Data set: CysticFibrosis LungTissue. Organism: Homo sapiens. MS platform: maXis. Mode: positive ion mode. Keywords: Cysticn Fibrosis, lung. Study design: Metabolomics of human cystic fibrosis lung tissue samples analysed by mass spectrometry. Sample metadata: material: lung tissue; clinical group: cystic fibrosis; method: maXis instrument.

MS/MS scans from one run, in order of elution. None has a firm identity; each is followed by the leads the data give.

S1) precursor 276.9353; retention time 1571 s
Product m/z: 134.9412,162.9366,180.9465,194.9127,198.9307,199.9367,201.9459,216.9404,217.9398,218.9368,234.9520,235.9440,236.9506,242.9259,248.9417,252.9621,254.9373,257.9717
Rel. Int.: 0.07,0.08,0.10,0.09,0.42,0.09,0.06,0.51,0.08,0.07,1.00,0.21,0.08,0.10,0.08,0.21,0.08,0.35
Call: Likely inorganic or metal-containing ion. (p = 0.80)

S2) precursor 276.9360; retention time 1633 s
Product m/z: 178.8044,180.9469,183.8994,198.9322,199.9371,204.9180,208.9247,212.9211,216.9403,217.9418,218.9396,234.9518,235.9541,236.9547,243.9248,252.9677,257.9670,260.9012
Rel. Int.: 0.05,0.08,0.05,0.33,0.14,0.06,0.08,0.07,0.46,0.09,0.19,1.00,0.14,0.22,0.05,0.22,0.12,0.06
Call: Likely inorganic or metal-containing ion. (p = 0.80)

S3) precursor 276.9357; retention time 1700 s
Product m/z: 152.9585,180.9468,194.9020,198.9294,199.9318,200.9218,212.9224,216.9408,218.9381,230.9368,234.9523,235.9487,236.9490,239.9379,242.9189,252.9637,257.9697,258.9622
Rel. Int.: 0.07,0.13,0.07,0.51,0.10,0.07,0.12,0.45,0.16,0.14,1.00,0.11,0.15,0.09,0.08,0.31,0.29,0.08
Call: Likely inorganic or metal-containing ion. (p = 0.80)

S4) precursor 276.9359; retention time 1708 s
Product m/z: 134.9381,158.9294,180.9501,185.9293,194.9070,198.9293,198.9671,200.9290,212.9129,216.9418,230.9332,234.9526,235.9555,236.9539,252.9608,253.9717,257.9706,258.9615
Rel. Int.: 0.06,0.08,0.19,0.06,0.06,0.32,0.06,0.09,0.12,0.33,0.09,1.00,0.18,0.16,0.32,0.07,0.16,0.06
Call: Likely inorganic or metal-containing ion. (p = 0.80)

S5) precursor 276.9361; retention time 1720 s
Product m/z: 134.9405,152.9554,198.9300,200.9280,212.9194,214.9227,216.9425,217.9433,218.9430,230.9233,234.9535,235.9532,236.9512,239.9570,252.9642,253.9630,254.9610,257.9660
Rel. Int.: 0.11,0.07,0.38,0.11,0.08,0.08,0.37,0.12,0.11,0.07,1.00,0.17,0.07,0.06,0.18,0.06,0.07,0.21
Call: Likely inorganic or metal-containing ion. (p = 0.80)

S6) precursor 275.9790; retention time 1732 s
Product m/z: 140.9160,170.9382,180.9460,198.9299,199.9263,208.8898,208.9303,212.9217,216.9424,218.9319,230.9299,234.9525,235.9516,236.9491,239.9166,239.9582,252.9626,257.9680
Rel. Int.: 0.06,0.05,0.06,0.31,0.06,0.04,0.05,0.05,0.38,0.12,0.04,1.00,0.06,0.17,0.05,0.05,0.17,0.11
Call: Likely inorganic or metal-containing ion. (p = 0.80)

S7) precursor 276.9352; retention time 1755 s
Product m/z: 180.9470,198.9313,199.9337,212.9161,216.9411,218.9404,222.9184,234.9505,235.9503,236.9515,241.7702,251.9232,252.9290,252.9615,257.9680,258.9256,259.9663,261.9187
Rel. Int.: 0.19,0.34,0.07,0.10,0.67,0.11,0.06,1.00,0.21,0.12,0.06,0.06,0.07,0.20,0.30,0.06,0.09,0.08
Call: Likely inorganic or metal-containing ion. (p = 0.80)

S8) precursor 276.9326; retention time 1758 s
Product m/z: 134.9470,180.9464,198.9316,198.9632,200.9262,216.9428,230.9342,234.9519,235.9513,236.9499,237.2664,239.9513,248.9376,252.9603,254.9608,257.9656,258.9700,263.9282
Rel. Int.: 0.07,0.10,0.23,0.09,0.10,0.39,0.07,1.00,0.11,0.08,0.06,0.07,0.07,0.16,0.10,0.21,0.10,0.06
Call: Likely inorganic or metal-containing ion. (p = 0.80)

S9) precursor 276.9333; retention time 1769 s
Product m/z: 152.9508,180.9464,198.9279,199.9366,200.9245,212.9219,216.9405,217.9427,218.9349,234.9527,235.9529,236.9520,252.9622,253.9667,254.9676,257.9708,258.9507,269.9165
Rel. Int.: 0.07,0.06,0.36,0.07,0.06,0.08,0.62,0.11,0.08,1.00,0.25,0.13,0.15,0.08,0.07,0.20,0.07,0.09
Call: Likely inorganic or metal-containing ion. (p = 0.80)

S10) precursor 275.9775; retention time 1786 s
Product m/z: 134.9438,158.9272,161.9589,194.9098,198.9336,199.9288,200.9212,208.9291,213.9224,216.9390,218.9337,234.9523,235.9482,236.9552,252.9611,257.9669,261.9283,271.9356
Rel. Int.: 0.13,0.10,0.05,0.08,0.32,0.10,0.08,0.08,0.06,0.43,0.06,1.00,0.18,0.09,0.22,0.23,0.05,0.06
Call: Likely inorganic or metal-containing ion. (p = 0.80)

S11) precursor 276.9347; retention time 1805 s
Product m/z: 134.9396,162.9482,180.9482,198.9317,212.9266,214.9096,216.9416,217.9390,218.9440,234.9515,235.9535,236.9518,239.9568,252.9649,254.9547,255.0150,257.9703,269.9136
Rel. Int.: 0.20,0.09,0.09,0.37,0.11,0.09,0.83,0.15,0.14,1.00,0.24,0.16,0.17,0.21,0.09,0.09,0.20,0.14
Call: Likely inorganic or metal-containing ion. (p = 0.80)

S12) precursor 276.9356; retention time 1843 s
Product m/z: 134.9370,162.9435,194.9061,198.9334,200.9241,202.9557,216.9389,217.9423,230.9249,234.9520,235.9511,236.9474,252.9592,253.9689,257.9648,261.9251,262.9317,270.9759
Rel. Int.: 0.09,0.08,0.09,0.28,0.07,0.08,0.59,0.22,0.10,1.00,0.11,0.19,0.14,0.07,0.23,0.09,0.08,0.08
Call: Likely inorganic or metal-containing ion. (p = 0.80)

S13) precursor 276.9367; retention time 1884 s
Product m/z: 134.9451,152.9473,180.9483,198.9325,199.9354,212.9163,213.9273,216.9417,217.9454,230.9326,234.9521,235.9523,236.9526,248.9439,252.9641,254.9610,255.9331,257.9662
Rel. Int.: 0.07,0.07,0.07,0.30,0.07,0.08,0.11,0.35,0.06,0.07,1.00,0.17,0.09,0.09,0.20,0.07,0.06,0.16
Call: Likely inorganic or metal-containing ion. (p = 0.80)

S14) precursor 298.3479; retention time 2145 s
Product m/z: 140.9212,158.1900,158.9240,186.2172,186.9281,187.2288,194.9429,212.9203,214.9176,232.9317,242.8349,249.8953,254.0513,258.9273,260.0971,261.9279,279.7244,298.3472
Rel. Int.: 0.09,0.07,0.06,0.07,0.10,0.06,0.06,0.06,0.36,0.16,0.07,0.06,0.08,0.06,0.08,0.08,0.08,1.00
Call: Tentative composition C20H44N+. A better scan would help confirm this.

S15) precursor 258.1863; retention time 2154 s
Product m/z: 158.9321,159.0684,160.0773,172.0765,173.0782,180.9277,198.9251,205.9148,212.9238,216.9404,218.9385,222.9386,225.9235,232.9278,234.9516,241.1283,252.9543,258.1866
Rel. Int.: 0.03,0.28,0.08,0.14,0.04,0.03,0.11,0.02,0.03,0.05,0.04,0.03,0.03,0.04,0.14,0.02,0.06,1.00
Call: Likely formula C17H23NO ([M+H]+, ion C17H24NO+).

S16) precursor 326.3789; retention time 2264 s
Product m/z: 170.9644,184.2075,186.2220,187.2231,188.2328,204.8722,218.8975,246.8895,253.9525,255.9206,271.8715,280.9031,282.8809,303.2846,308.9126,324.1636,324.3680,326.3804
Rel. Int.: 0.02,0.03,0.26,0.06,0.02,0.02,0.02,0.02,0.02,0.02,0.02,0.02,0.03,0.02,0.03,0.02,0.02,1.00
label: -,C12H26N+,C12H28N+,-,-,-,-,-,-,-,-,-,-,-,-,-,-,C22H48N+ (precursor)
Call: Tentatively Didecyl-dimethylammonium, CCCCCCCCCC[N+](C)(C)CCCCCCCCCC or a related isomer (C22H48N, [M]+). (p = 0.58).
Possible structures for C22H48N [M]+ (probability): Didecyl-dimethylammonium, CCCCCCCCCC[N+](C)(C)CCCCCCCCCC 0.58; something else 0.42

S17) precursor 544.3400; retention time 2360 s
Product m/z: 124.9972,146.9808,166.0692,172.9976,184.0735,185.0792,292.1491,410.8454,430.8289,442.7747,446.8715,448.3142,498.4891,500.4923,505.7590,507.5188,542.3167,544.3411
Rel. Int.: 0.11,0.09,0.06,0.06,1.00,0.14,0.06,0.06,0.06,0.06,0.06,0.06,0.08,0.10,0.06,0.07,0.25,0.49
label: -,-,-,-,C5H15NO4P+,-,-,-,-,-,-,C23H47NO5P+,-,-,-,-,-,C28H51NO7P+ (precursor)
Call: Likely formula C28H50NO7P ([M+H]+, ion C28H51NO7P+). (p = 0.80)

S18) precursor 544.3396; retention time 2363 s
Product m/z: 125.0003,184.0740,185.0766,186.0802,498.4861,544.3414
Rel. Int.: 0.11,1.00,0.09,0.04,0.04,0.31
label: C2H6O4P+,-,-,-,-,C28H51NO7P+ (precursor)
Call: Tentatively the lipid LPC 20:4 (C28H50NO7P, [M+H]+). (p = 0.50)

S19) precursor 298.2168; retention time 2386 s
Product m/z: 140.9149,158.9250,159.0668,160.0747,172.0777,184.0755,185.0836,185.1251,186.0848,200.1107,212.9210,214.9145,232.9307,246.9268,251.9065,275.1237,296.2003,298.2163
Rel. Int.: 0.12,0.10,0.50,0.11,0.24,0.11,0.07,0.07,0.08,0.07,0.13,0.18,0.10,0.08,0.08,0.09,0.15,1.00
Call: Tentatively CCCCCCCCC=CCc1cc(=O)c2ccccc2[nH]1 or a related isomer (C20H27NO, [M+H]+).

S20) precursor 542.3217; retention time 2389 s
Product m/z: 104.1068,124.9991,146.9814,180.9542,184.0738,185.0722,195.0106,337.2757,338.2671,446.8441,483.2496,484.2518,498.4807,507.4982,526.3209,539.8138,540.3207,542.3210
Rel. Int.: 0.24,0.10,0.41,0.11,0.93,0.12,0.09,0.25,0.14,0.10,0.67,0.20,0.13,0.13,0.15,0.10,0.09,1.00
label: C5H14NO+,C2H6O4P+,-,C3H2O7P+,-,-,-,C21H37O3+,C20H36NO3+,-,C25H40O7P+,-,-,-,-,-,-,C28H49NO7P+ (precursor)
Call: Tentatively the lipid LPC 20:5 (C28H48NO7P, [M+H]+). (p = 0.58)

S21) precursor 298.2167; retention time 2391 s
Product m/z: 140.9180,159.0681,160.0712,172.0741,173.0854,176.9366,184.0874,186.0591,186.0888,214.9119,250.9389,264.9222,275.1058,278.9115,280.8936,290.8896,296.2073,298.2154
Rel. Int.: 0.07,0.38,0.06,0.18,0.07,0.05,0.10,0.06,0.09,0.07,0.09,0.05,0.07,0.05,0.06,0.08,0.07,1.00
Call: Likely formula C20H27NO ([M+H]+, ion C20H28NO+).

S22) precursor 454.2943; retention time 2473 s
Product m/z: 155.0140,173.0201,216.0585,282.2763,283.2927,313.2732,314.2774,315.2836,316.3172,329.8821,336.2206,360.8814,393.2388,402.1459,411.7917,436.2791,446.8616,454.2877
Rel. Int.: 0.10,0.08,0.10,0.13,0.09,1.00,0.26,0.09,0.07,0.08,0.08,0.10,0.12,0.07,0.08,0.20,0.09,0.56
label: -,C3H10O6P+,-,C18H36NO+,-,C19H37O3+,-,-,-,-,-,-,C19H38O6P+,-,-,C21H43NO6P+,-,-
Call: Likely the lipid LPE 16:0 (C21H44NO7P, [M+H]+). (p = 0.75)

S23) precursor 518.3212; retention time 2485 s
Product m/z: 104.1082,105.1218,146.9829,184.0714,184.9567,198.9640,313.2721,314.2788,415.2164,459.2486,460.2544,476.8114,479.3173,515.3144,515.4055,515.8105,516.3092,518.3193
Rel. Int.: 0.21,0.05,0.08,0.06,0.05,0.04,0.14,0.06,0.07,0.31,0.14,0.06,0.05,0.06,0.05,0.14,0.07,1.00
label: C5H14NO+,-,-,-,-,-,C19H37O3+,-,-,C21H41NaO7P+,-,-,C24H48O7P+,-,-,-,-,C24H50NNaO7P+ (precursor)
Call: Tentatively the lipid LPC 16:0 (C24H50NO7P, [M+Na]+). (p = 0.59)

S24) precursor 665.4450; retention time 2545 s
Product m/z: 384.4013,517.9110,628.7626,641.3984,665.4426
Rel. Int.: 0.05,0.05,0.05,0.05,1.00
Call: Tentative composition C39H58FN4O4+.

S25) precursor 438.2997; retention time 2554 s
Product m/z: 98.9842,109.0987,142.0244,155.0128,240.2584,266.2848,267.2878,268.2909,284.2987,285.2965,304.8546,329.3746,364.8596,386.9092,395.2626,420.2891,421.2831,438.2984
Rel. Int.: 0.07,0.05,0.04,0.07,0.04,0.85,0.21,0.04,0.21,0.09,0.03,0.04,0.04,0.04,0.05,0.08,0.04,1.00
label: H4O4P+,-,-,-,-,C18H36N+,-,-,-,-,-,-,-,-,-,C21H43NO5P+,-,C21H45NO6P+ (precursor)
Call: Tentatively the lipid LPE O-16:1 (C21H44NO6P, [M+H]+). This ion alone may not settle the call. (p = 0.51)
